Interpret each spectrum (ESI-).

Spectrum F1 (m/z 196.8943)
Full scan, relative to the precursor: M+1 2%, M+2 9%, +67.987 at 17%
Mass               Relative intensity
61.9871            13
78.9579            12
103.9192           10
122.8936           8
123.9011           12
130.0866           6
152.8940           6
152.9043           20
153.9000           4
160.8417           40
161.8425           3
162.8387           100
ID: Likely inorganic or metal-containing ion. Elutes at 1.4 min. Collision energy 30.

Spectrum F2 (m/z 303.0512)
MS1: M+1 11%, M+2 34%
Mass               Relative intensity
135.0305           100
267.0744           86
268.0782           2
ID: [M+Cl]- of C10H12N4O5; best candidate, uncertain: Inosine, O=c1nc[nH]c2c1ncn2C1OC(CO)C(O)C1O. Elutes at 1.5 min. Collision energy 30.
Candidates for C10H12N4O5 [M+Cl]-, with the chance of each: Inosine, O=c1nc[nH]c2c1ncn2C1OC(CO)C(O)C1O, p=59%; not listed, p=41%
Peak formulas, by exact mass: 135.0305 = C4H7O5-; 267.0744 = C10H11N4O5-

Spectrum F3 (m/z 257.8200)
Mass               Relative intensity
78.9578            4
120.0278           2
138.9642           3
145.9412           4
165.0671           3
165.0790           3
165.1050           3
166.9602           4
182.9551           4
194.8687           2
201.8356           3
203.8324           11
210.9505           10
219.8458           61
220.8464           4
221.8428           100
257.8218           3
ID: Likely inorganic or metal-containing ion. Elutes at 1.4 min. Collision energy 30.

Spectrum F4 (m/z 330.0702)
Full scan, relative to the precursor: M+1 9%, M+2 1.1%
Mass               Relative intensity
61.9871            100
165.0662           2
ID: Likely inorganic or metal-containing ion. Elutes at 1.5 min. Collision energy 30.

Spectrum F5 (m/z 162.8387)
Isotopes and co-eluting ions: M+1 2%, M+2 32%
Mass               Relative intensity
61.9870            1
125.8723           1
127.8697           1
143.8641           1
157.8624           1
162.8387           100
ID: Likely inorganic or metal-containing ion. Elutes at 1.5 min. Collision energy 30.

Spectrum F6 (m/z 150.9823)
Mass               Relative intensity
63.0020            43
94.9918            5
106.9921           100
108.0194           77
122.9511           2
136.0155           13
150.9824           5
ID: Ion formula probably C2H3N2O4S-. The spectrum may be mixed. Elutes at 1.3 min. Collision energy 30.

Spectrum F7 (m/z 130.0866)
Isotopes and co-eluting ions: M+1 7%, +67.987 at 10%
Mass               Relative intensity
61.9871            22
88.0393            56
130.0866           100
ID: The ion is C6H12NO2-. This scan alone may not settle the call. Elutes at 1.5 min. Collision energy 30.

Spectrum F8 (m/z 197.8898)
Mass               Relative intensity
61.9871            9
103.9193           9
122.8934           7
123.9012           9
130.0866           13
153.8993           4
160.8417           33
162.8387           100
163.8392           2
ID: Likely inorganic or metal-containing ion. The spectrum may be mixed. Elutes at 1.4 min. Collision energy 30.

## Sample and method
Source: Homo sapiens
Instrument: Thermo Q Exactive Orbitrap
Sample metadata: material: cultured cells; method: negative mode, reversed phase; strain: 5637 bladder cancer cell line; treatment: normoxia (control); time: 24 h; sample source: 5637 cells
Data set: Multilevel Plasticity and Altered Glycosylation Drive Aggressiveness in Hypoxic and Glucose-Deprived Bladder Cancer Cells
